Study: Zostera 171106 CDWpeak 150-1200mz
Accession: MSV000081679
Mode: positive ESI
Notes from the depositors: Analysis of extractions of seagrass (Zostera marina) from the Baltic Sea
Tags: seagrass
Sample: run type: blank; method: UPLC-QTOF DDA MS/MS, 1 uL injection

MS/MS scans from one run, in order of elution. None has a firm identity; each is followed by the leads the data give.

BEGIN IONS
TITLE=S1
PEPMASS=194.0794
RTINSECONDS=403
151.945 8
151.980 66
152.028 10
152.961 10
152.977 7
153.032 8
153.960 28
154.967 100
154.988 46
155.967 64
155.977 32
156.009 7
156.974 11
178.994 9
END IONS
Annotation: Reads as inorganic or metal-containing ion. This scan alone may not settle the call. Estimated probability 0.74.

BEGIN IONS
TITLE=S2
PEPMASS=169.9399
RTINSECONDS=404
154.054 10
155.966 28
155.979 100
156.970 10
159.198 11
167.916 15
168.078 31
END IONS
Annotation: Reads as inorganic or metal-containing ion. This scan alone may not settle the call. Estimated probability 0.78.

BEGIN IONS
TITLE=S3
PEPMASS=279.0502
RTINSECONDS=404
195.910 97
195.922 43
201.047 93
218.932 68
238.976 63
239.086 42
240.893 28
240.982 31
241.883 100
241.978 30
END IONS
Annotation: Reads as inorganic or metal-containing ion. Estimated probability 0.65.

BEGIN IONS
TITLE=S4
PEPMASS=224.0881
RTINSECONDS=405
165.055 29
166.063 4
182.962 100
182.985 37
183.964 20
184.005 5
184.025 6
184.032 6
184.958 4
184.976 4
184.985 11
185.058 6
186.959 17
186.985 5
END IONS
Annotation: Reads as inorganic or metal-containing ion. Estimated probability 0.80.

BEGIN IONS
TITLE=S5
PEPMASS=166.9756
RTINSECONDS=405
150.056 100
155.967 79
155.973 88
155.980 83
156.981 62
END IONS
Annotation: Reads as inorganic or metal-containing ion. Estimated probability 0.65.

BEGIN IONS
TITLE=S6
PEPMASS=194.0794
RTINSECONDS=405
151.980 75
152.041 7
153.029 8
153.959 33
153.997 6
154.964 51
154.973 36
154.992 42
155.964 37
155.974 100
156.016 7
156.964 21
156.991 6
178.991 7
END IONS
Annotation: Reads as inorganic or metal-containing ion. This scan alone may not settle the call. Estimated probability 0.74.

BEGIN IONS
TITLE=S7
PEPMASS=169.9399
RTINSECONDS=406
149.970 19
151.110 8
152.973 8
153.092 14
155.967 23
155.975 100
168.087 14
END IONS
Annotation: Reads as inorganic or metal-containing ion. Estimated probability 0.80.

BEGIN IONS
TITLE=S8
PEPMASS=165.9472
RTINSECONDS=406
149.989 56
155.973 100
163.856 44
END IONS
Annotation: Reads as inorganic or metal-containing ion. This scan alone may not settle the call. Estimated probability 0.78.

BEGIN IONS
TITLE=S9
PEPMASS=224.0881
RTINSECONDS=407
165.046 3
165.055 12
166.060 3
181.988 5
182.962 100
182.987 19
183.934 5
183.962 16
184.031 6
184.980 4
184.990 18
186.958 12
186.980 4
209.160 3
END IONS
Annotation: Reads as inorganic or metal-containing ion. Estimated probability 0.80.

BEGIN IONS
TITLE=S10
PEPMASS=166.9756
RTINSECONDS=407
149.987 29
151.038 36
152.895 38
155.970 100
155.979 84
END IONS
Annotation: Reads as inorganic or metal-containing ion. Estimated probability 0.65.

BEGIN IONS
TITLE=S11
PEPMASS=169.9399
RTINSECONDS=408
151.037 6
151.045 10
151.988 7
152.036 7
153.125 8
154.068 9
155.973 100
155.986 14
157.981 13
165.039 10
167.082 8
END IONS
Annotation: Reads as inorganic or metal-containing ion. Estimated probability 0.80.

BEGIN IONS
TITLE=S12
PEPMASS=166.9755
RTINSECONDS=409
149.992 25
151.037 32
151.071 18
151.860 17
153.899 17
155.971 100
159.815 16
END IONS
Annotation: Reads as inorganic or metal-containing ion. This scan alone may not settle the call. Estimated probability 0.78.

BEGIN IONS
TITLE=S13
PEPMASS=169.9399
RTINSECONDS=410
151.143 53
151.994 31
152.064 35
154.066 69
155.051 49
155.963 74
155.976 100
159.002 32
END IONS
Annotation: Reads as inorganic or metal-containing ion. This scan alone may not settle the call. Estimated probability 0.78.

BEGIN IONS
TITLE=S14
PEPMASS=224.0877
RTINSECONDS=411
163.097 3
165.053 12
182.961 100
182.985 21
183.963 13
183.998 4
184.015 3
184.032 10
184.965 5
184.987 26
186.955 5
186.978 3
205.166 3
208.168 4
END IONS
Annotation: Reads as inorganic or metal-containing ion. Estimated probability 0.80.

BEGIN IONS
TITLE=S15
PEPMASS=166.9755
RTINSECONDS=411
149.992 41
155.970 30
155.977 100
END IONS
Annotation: Reads as inorganic or metal-containing ion. Estimated probability 0.80.

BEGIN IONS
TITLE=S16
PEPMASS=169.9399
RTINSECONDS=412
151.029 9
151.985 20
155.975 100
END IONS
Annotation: Reads as inorganic or metal-containing ion. This scan alone may not settle the call. Estimated probability 0.78.

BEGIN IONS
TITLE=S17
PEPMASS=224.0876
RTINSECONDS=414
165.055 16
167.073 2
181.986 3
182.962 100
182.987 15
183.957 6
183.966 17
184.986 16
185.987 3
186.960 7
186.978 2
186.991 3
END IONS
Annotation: Reads as inorganic or metal-containing ion. Estimated probability 0.80.

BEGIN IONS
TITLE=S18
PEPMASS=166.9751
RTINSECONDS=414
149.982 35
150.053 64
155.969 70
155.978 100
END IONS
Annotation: Reads as inorganic or metal-containing ion. This scan alone may not settle the call. Estimated probability 0.53.

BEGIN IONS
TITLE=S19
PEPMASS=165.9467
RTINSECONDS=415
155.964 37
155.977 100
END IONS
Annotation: Reads as inorganic or metal-containing ion. This scan alone may not settle the call. Estimated probability 0.68.

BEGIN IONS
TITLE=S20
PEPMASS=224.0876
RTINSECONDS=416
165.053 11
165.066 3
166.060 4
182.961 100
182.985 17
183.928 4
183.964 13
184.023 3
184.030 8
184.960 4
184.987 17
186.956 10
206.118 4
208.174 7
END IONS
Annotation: Reads as inorganic or metal-containing ion. Estimated probability 0.80.

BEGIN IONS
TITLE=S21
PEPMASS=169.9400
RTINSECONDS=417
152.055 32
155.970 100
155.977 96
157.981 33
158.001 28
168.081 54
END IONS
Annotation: Reads as inorganic or metal-containing ion. This scan alone may not settle the call. Estimated probability 0.78.

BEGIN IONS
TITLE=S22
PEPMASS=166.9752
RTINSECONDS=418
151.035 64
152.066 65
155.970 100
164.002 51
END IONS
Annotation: Reads as inorganic or metal-containing ion. This scan alone may not settle the call. Estimated probability 0.65.

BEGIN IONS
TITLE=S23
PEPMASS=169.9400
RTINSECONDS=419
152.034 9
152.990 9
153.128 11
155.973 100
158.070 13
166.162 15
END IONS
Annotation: Reads as inorganic or metal-containing ion. This scan alone may not settle the call. Estimated probability 0.78.

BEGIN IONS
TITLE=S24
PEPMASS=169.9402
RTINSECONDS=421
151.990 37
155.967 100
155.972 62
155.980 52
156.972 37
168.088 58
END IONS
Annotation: Reads as inorganic or metal-containing ion. Estimated probability 0.80.

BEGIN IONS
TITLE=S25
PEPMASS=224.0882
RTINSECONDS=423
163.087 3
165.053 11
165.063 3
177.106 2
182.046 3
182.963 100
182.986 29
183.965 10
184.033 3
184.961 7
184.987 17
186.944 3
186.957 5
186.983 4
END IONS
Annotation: Reads as inorganic or metal-containing ion. Estimated probability 0.80.

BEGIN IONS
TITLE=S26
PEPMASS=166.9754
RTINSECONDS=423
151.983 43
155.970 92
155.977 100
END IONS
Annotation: Reads as inorganic or metal-containing ion. This scan alone may not settle the call. Estimated probability 0.61.

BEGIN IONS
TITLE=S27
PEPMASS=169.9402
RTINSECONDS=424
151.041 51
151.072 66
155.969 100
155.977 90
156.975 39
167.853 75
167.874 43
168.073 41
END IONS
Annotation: Reads as inorganic or metal-containing ion. Estimated probability 0.65.

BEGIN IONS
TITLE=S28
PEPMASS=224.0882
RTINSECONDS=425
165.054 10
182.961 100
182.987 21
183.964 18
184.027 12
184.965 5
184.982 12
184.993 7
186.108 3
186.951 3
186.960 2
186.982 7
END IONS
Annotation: Reads as inorganic or metal-containing ion. Estimated probability 0.80.

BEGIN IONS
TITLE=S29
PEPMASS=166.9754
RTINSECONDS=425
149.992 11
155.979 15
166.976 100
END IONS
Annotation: Reads as inorganic or metal-containing ion. This scan alone may not settle the call. Estimated probability 0.73.
